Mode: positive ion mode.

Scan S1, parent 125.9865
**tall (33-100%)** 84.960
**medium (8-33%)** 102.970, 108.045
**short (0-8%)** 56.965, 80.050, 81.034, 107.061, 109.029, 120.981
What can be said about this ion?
Reads as calcium adduct ion (CaC3H4NO2+). Estimated probability 0.65. RT 3.9 min.

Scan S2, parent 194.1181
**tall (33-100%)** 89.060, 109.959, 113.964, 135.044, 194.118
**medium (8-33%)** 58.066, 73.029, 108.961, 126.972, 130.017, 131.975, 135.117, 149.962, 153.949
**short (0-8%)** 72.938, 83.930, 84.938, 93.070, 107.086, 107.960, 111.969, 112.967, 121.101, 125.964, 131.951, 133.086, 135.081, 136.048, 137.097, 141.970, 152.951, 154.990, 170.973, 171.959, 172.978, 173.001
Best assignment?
Tentative composition C11H16NO2+. RT 3.9 min.

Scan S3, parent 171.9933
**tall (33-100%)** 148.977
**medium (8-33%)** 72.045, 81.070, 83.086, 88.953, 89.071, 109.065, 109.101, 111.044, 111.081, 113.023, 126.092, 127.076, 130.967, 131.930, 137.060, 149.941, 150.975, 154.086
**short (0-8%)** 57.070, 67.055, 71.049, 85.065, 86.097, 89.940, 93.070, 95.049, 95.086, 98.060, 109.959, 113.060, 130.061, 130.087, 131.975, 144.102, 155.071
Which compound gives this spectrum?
Formula: undetermined. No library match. RT 3.9 min.

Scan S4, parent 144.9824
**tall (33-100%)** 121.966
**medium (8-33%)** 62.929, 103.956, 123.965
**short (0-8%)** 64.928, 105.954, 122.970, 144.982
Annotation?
Likely inorganic or metal-containing ion. Estimated probability 0.80. RT 3.9 min.

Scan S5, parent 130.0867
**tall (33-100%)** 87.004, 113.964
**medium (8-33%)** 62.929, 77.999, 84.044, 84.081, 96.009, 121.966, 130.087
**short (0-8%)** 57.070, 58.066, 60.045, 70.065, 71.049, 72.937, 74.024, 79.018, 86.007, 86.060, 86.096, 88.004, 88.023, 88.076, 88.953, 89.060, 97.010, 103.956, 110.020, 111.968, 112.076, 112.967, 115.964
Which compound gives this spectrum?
C6H12NO2+; most likely C6H11NO2 as [M+H]+. No structure assigned. Some main peaks are unassigned, so the spectrum may be mixed. RT 3.9 min.

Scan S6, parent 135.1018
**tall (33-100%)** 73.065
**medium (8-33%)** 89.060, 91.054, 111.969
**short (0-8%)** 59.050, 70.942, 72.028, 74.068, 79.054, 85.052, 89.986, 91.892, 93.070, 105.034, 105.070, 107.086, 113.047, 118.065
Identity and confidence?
Likely 2-(2-Ethoxyethoxy)ethanol, CCOCCOCCO (C6H14O3, [M+H]+). This scan alone may not settle the call. Estimated probability 0.78. RT 3.9 min.
Assigned peaks: 89.060 C4H9O2+ (loss of C2H6O); 73.065 C4H9O+ (loss of C2H6O2)
Structure candidates for C6H14O3 [M+H]+, most likely first: 2-(2-Ethoxyethoxy)ethanol, CCOCCOCCO: 0.78; not listed: 0.22

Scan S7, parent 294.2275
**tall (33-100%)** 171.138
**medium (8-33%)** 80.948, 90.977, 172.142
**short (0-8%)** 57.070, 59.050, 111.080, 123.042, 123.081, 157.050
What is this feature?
Ion formula C14H32NO5+; adduct and structure open. Some main peaks are unassigned, so the spectrum may be mixed. RT 4.0 min.

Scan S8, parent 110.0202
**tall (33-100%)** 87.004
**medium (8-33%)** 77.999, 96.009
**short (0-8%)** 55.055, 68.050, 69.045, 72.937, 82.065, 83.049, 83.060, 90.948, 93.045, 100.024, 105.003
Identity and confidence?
Reads as magnesium adduct ion (MgC2H4N3O+). This scan alone may not settle the call. Estimated probability 0.89. RT 4.0 min.

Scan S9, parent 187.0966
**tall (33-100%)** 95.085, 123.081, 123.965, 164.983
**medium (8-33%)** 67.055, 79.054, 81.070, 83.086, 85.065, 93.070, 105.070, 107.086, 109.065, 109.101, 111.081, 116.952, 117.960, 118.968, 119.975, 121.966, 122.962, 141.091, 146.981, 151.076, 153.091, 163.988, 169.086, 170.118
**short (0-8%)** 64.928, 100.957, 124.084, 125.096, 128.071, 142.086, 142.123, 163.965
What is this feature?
C9H15O4+; most likely C9H14O4 as [M+H]+. No structure assigned. Estimated probability 0.95. RT 4.0 min.
Assigned peaks: 169.086 C9H13O3+ (loss of H2O); 151.076 C9H11O2+ (loss of 2 H2O); 141.091 C8H13O2+ (loss of CH2O2); 125.096 C8H13O+ (loss of CH2O3); 123.081 C8H11O+ (loss of CH2O2 + H2O); 111.081 C7H11O+ (loss of C2H4O3); 109.101 C8H13+ (loss of CH2O4); 109.065 C7H9O+ (loss of C2H6O3); 107.086 C8H11+ (loss of CH4O4); 105.070 C8H9+ (loss of CH6O4); 95.085 C7H11+ (loss of C2H4O4); 93.070 C7H9+ (loss of C2H6O4); 85.065 C5H9O+; 83.086 C6H11+; 81.070 C6H9+; 79.054 C6H7+; 67.055 C5H7+

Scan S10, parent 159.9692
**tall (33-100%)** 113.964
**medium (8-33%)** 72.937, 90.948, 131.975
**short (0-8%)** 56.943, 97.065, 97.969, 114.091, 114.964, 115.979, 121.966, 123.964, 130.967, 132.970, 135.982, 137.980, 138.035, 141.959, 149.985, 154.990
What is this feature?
Likely inorganic or metal-containing ion. Estimated probability 0.80. RT 4.0 min.

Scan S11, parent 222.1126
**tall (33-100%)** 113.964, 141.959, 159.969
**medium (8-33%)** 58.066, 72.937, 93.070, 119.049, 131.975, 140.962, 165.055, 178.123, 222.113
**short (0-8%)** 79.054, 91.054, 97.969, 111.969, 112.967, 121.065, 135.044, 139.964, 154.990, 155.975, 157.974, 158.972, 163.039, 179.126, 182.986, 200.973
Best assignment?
Tentative composition C12H16NO3+. Some main peaks are unassigned, so the spectrum may be mixed. RT 4.0 min.

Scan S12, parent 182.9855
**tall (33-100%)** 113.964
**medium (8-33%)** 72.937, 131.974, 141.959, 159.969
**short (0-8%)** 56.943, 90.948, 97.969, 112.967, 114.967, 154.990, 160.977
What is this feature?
Likely inorganic or metal-containing ion. Estimated probability 0.80. RT 4.0 min.

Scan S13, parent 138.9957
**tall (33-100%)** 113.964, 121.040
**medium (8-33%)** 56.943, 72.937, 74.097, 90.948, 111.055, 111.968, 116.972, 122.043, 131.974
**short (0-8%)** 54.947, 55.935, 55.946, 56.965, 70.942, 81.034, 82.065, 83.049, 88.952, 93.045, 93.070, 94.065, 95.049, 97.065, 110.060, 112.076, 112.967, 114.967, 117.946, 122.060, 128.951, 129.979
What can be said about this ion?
Likely inorganic or metal-containing ion. Estimated probability 0.80. RT 4.0 min.

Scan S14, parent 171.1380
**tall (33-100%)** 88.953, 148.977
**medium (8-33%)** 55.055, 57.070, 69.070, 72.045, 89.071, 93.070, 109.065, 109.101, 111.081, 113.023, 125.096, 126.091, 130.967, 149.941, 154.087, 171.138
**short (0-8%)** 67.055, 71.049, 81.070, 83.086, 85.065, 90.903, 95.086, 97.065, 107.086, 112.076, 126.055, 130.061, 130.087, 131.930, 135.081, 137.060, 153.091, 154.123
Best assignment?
C10H19O2+; most likely C10H18O2 as [M+H]+. No structure assigned. Some main peaks are unassigned, so the spectrum may be mixed. RT 4.0 min.

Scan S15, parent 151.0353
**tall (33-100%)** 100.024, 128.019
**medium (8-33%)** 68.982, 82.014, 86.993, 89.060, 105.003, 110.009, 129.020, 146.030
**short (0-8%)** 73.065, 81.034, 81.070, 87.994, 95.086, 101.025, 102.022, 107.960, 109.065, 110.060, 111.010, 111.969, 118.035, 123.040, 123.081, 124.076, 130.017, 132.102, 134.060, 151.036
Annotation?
Reads as magnesium adduct ion (MgC5H7N2O2+). Estimated probability 0.79. RT 4.0 min.

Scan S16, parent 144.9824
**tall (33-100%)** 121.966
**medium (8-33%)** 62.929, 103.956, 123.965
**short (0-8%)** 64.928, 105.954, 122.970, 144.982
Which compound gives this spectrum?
Likely inorganic or metal-containing ion. Estimated probability 0.80. RT 4.1 min.

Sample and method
Acquired on: Q Exactive
Study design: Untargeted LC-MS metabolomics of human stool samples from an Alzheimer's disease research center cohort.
Run type: blank
Data set: U19 Stanford ADRC Samples
Tags: metabolomics, stool samples
Repository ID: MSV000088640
